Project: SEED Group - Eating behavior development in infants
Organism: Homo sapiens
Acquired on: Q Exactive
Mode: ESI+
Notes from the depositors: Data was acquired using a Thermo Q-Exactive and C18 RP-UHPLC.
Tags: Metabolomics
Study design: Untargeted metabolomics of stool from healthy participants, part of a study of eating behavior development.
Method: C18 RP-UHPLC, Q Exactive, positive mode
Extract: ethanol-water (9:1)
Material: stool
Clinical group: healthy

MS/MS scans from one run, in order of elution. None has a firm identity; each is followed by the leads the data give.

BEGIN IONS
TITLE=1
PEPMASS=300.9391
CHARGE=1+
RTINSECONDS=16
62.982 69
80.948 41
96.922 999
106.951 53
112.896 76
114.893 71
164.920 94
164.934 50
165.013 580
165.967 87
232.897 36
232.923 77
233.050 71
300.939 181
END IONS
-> Likely inorganic or metal-containing ion. A better scan would help confirm this.

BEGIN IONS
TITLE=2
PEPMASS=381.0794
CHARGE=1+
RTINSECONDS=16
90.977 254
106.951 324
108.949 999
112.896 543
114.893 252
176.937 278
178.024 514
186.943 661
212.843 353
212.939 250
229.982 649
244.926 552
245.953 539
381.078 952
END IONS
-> Ion formula probably C15H18NaO10+. Another ion of the same compound would help confirm this. Much of the strong signal is not assigned to this ion.

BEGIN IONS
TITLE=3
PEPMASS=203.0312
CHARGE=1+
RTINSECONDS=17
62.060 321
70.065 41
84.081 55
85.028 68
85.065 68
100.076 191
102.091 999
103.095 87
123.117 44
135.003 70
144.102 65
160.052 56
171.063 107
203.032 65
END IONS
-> Ion formula probably C6H12KO5+. Another ion of the same compound would help confirm this.

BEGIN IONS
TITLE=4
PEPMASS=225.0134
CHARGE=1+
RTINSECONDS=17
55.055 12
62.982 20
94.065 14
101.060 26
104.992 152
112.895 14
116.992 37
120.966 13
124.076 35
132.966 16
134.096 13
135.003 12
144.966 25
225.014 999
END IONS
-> Ion formula probably C4H11NaO7P+. A better scan would help confirm this.

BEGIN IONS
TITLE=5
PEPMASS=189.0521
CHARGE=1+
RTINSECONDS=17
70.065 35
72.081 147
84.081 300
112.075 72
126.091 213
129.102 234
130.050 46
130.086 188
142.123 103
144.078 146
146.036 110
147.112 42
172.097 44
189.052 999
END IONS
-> By mass alone: 130.050 C5H8NO3+, 84.081 C5H10N+, 72.081 C4H10N+, 70.065 C4H8N+.

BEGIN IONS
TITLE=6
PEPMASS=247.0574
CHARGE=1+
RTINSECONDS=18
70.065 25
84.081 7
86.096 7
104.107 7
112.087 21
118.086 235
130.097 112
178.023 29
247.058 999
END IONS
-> By mass alone: 118.086 C5H12NO2+, 70.065 C4H8N+.

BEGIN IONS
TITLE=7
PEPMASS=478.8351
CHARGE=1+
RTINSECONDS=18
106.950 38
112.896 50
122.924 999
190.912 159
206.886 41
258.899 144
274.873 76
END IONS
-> Likely inorganic or metal-containing ion.

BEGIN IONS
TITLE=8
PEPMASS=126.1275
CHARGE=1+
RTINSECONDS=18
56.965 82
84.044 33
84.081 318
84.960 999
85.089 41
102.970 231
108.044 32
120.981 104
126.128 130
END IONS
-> Composition C8H16N+; not identified further. A better scan would help confirm this. Much of the strong signal is not assigned to this ion.

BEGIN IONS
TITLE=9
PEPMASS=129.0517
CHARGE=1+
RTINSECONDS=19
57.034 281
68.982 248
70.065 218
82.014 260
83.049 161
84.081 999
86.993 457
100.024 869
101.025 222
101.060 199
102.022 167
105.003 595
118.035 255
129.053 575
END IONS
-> By mass alone: 57.034 C3H5O+.

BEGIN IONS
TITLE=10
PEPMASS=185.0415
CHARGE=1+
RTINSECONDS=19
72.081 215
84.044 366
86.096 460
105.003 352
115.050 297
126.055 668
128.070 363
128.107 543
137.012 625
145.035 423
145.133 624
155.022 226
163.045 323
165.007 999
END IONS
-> No confident match or formula.

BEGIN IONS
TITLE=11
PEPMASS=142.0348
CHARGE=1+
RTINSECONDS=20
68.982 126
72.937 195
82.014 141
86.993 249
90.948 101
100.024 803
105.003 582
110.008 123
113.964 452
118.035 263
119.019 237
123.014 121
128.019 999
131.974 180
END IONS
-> Precursor loses CH4O to 110.008, C2H2O to 100.024, C2H4O2 to 82.014.

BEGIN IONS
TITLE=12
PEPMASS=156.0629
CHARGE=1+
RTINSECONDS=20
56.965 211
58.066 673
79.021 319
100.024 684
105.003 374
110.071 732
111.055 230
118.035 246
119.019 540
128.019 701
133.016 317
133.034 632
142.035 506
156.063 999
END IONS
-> Ion formula probably C5H11NNaO3+. Another ion of the same compound would help confirm this. Much of the strong signal is not assigned to this ion.

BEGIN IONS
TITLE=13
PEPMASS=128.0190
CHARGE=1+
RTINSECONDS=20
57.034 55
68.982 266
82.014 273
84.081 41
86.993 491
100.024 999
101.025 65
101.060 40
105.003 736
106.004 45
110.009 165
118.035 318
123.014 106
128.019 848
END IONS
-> Probably not a sample metabolite as such: magnesium adduct ion, MgC3H6NO3+.

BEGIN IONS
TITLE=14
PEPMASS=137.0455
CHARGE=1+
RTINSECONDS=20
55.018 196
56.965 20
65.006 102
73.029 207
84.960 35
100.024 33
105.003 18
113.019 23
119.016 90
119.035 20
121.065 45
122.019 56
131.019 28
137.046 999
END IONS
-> Ion C5H5N4O+, likely [M+H]+ of C5H4N4O; structure open.

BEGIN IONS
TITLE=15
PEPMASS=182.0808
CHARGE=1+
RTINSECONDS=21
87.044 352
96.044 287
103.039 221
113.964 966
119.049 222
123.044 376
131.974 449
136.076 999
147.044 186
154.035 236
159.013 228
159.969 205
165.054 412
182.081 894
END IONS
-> [M+H]+ of C9H11NO3; best candidate, uncertain: Tyrosine, NC(Cc1ccc(O)cc1)C(=O)O.
Structure candidates for C9H11NO3 [M+H]+, most likely first: Tyrosine, NC(Cc1ccc(O)cc1)C(=O)O, p=65%; not listed, p=35%
Annotated peaks: 182.081 C9H12NO3+ precursor; 165.054 C9H9O3+ (NH3 lost); 147.044 C9H7O2+ (H2O + NH3 lost); 136.076 C8H10NO+ (CH2O2 lost); 123.044 C7H7O2+ (C2H5NO lost); 119.049 C8H7O+ (CH5NO2 lost); 103.039 C4H7O3+ (C5H5N lost); 96.044 C5H6NO+ (C4H6O2 lost); 87.044 C4H7O2+ (C5H5NO lost)

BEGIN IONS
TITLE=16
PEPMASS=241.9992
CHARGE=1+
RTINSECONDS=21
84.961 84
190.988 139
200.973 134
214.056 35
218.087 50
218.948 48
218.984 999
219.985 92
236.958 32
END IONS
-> Likely inorganic or metal-containing ion. A better scan would help confirm this.

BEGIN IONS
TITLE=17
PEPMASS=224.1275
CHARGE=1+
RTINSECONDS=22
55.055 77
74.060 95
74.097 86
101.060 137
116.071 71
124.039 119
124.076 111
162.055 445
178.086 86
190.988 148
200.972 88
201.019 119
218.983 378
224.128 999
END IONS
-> Ion formula probably C12H18NO3+.
Annotated peaks: 224.128 C12H18NO3+ precursor; 178.086 C10H12NO2+ (C2H6O lost); 162.055 C9H8NO2+ (C3H10O lost); 124.076 C7H10NO+; 124.039 C6H6NO2+; 116.071 C5H10NO2+; 101.060 C5H9O2+; 74.097 C4H12N+; 74.060 C3H8NO+; 55.055 C4H7+

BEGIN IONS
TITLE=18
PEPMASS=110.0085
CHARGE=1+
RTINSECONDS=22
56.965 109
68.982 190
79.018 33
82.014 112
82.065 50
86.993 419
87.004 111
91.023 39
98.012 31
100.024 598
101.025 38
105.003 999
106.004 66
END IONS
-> Probably not a sample metabolite as such: magnesium adduct ion, MgC3H4NO2+.

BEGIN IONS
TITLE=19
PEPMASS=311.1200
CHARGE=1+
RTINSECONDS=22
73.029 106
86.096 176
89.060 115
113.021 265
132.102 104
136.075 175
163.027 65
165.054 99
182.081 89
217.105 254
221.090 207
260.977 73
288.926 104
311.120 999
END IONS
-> By mass alone: 89.060 C4H9O2+, 86.096 C5H12N+, 73.029 C3H5O2+.

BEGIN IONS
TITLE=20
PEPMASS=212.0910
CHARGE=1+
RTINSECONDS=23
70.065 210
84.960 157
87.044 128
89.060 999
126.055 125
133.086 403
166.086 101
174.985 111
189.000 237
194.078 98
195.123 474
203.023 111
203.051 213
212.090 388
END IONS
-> Ion formula probably C10H14NO4+.

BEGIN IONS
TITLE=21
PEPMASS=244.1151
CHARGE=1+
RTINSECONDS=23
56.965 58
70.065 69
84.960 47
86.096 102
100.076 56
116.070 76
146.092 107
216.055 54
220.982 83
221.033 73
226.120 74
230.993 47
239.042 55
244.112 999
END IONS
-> By mass alone: 116.070 C5H10NO2+, 86.096 C5H12N+, 70.065 C4H8N+.

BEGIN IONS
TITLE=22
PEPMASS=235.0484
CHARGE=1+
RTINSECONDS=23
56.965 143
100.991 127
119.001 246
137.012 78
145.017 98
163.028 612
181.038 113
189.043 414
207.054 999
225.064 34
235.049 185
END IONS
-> Likely metal adduct ion.

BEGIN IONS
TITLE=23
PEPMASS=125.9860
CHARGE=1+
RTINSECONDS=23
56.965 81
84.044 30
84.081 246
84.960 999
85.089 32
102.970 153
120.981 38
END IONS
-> Likely inorganic or metal-containing ion.

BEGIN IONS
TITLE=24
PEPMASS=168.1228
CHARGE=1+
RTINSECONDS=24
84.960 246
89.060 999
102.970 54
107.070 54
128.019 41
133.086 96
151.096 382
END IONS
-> [M+NH4]+ of C6H14O4, probably Triethylene glycol, OCCOCCOCCO. Likely class: Organooxygen compounds.
Structure candidates for C6H14O4 [M+NH4]+, most likely first: Triethylene glycol, OCCOCCOCCO, p=81%; not listed, p=19%
Annotated peaks: 151.096 C6H15O4+ (NH3 lost); 107.070 C4H11O3+ from *OCCOCCO; 89.060 C4H9O2+ from *CCOCCO

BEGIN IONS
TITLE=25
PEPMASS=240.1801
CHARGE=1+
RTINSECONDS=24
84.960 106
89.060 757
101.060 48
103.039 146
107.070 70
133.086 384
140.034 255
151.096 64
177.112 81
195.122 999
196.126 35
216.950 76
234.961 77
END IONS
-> [M+NH4]+ of C10H22O5, probably 3,6,9,12-Tetraoxatetradecan-1-ol, CCOCCOCCOCCOCCO. Likely class: Organooxygen compounds.
Structure candidates for C10H22O5 [M+NH4]+, most likely first: 3,6,9,12-Tetraoxatetradecan-1-ol, CCOCCOCCOCCOCCO, p=71%; not listed, p=29%
Annotated peaks: 195.122 C8H19O5+ (C2H7N lost); 177.112 C8H17O4+ (C2H9NO lost); 151.096 C6H15O4+ from *OCCOCCOCCO; 107.070 C4H11O3+ from *OCCOCCO; 103.039 C4H7O3+; 101.060 C5H9O2+; 89.060 C4H9O2+

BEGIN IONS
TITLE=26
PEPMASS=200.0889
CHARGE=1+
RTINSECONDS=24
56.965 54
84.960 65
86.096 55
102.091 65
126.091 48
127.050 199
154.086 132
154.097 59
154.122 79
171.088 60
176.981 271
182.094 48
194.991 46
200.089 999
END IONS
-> Ion formula probably C7H15NNaO4+. Another ion of the same compound would help confirm this.

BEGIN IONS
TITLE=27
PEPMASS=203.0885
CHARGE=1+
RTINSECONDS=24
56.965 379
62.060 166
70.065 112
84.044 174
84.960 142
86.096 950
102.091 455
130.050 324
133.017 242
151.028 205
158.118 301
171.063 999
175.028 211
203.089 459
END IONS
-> Precursor loses CH4O to 171.063. By mass alone: 130.050 C5H8NO3+, 84.044 C4H6NO+.

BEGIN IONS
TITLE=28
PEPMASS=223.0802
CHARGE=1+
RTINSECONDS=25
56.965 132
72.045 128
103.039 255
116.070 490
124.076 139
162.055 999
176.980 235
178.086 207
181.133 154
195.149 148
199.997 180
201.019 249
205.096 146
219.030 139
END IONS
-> By mass alone: 116.070 C5H10NO2+, 103.039 C4H7O3+, 72.045 C3H6NO+.

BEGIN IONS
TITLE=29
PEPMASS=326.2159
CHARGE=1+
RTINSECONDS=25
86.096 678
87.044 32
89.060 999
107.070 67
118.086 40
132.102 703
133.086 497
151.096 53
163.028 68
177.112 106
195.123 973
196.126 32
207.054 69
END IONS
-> Ranked ion formulas (unconfirmed): C14H32NO7+, score 0.40. By mass alone: 107.070 C4H11O3+, 89.060 C4H9O2+, 86.096 C5H12N+.
